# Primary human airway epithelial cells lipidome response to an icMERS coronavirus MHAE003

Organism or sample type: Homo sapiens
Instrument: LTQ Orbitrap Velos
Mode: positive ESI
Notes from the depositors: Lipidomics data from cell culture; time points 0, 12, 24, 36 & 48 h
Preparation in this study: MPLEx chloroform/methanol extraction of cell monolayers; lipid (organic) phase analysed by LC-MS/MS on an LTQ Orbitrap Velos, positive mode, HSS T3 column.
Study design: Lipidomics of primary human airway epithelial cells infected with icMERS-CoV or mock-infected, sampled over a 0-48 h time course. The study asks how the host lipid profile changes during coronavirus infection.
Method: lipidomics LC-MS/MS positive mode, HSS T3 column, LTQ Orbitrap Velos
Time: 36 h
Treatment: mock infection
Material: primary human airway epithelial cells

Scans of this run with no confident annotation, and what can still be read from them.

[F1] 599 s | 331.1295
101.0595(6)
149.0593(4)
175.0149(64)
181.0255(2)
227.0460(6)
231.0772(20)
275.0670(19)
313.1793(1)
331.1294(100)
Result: Precursor loses C4H8 to 275.0670. Tentative composition C15H24O6P+. Confidence 0.50.
Chance of each structure for C15H23O6P [M+H]+: CCCCOP(=O)(OCC1(CO)COC1)Oc1ccccc1 (in silico) (0.15); something else (0.85)

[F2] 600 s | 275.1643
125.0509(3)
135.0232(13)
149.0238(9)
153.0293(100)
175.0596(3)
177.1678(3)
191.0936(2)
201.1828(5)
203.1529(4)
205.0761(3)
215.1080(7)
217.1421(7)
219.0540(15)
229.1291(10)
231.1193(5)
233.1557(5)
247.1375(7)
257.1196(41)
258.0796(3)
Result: Ion formula C17H23O3+; adduct and structure open. This scan alone may not settle the call. Much of the strong signal is not assigned to this ion.

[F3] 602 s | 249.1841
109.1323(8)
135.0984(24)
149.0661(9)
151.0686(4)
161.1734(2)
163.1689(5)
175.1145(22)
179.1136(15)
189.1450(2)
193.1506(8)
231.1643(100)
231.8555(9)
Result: Ion formula C16H25O2+; adduct and structure open. This scan alone may not settle the call. Much of the strong signal is not assigned to this ion.

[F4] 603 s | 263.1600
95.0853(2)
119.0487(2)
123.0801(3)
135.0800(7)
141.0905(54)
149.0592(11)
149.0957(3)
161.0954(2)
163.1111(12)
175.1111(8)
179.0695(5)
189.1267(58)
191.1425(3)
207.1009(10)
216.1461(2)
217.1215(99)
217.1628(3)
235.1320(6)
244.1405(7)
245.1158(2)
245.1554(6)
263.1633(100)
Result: Ion C16H23O3+, likely [M+H]+ of C16H22O3; structure open. Confidence 0.74.

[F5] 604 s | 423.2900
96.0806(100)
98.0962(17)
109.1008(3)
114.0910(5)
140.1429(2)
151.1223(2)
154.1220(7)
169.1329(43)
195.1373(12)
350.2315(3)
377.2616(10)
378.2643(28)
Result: Low-mass fragments fit 98.0962 C6H12N+, 96.0806 C6H10N+. No formula scored well. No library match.

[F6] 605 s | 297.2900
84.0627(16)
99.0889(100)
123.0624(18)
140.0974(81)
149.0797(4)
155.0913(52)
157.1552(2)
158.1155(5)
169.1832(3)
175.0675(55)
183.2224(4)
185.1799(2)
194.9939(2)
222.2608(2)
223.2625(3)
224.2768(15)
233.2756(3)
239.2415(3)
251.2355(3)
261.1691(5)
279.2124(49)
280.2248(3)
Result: Ion formula C18H37N2O+; adduct and structure open. This scan alone may not settle the call. Much of the strong signal is not assigned to this ion.

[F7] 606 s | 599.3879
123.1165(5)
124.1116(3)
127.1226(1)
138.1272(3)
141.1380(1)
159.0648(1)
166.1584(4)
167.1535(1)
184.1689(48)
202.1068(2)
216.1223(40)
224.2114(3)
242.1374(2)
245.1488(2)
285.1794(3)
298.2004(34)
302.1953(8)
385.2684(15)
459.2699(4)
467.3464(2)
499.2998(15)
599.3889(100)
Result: Low-mass fragments fit 166.1584 C11H20N+, 138.1272 C9H16N+, 124.1116 C8H14N+, 123.1165 C9H15+. Tentative formulas, best first: C31H55N2O9+ 0.08. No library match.

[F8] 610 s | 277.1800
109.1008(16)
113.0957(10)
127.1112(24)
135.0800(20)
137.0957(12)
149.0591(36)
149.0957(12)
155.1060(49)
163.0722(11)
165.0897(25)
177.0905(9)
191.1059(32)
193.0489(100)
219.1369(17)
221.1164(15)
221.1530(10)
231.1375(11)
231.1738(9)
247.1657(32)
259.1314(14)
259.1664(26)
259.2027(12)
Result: Precursor loses C2H6O to 231.1375. Low-mass fragments fit 109.1008 C8H13+. No formula scored well. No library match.

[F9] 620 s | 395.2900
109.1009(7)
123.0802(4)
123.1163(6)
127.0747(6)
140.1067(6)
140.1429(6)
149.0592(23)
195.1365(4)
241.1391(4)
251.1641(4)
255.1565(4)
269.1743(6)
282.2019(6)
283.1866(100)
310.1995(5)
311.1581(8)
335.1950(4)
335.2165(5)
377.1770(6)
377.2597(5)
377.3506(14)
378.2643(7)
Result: Low-mass fragments fit 140.1429 C9H18N+, 123.1163 C9H15+, 109.1009 C8H13+. No formula scored well. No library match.

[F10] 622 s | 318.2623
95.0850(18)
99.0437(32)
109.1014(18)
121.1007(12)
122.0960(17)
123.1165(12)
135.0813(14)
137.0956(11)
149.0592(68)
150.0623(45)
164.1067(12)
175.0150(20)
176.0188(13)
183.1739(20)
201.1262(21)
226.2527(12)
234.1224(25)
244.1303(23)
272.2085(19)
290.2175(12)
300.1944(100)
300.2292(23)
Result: Tentative composition C17H36NO4+. This scan alone may not settle the call.

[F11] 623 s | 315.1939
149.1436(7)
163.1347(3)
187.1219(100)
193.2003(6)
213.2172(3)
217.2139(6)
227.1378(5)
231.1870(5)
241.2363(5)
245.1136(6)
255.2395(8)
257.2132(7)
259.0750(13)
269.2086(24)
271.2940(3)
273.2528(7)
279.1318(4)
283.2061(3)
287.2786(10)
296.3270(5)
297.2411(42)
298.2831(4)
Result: Ion formula C20H27O3+; adduct and structure open. This scan alone may not settle the call. Much of the strong signal is not assigned to this ion.

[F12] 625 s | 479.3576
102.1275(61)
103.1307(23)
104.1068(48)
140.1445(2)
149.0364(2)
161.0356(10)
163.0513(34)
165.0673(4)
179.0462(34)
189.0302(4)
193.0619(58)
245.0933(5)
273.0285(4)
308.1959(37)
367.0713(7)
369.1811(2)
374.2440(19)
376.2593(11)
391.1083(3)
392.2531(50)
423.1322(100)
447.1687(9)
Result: Low-mass fragments fit 104.1068 C5H14NO+, 102.1275 C6H16N+. No formula scored well. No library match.

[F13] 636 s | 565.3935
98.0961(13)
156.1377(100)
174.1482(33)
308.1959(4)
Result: Low-mass fragments fit 98.0961 C6H12N+. Tentative formulas, best first: C30H53N4O6+ 0.13; C28H58N2O7P+ 0.11. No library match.

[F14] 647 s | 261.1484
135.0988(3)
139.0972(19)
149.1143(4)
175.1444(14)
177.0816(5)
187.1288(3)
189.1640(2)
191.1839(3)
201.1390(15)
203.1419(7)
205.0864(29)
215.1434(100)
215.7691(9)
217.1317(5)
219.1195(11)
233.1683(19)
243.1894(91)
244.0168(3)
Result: Precursor loses CH2O2 to 215.1434, C4H8 to 205.0864. Tentative composition C16H21O3+. Much of the strong signal is not assigned to this ion.

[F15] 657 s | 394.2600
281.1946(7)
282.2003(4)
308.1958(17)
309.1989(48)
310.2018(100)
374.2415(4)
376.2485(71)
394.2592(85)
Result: Precursor loses H2O to 376.2485. Tentative formulas, best first: C22H37ClN3O+ 0.10. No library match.

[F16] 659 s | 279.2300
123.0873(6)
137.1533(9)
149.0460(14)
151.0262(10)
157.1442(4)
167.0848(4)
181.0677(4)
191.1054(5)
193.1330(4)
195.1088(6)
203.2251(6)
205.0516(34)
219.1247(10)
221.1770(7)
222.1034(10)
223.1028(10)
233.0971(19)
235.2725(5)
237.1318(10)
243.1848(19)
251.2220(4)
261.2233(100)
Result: Ion C18H31O2+, likely [M+H]+ of C18H30O2; structure open. Much of the strong signal is not assigned to this ion.

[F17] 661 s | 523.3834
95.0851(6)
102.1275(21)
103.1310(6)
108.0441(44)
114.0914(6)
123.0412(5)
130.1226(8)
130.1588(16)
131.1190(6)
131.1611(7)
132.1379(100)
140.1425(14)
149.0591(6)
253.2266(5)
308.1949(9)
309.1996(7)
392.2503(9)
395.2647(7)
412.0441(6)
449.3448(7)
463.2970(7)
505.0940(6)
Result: Low-mass fragments fit 140.1425 C9H18N+, 132.1379 C7H18NO+, 130.1588 C8H20N+, 102.1275 C6H16N+, 95.0851 C7H11+. No formula scored well. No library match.

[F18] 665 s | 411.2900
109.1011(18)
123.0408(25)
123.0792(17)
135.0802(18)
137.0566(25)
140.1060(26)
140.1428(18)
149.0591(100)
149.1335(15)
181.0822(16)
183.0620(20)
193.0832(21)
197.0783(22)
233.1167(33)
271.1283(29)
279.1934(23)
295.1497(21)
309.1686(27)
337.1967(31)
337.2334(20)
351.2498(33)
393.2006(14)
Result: Low-mass fragments fit 140.1428 C9H18N+, 109.1011 C8H13+. No formula scored well. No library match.

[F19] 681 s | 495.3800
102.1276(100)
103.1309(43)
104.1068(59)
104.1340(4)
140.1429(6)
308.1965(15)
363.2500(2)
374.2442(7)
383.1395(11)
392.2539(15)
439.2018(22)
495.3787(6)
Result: Low-mass fragments fit 140.1429 C9H18N+, 104.1068 C5H14NO+, 102.1276 C6H16N+. No formula scored well. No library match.

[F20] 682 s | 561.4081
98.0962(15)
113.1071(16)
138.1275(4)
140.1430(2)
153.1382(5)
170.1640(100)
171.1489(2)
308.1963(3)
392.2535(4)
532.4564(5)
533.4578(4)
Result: Low-mass fragments fit 170.1640 C9H20N3+, 113.1071 C6H13N2+, 98.0962 C6H12N+. No formula scored well. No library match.

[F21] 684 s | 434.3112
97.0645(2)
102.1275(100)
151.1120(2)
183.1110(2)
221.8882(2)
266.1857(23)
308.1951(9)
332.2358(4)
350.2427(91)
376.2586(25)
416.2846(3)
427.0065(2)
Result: Low-mass fragments fit 102.1275 C6H16N+. No formula scored well. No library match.

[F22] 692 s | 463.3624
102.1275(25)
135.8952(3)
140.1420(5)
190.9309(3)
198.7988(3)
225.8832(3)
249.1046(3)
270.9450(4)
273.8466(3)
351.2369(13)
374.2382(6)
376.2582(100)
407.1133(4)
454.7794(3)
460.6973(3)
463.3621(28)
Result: Low-mass fragments fit 102.1275 C6H16N+. Tentative formulas, best first: C26H47N4O3+ 0.17. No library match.
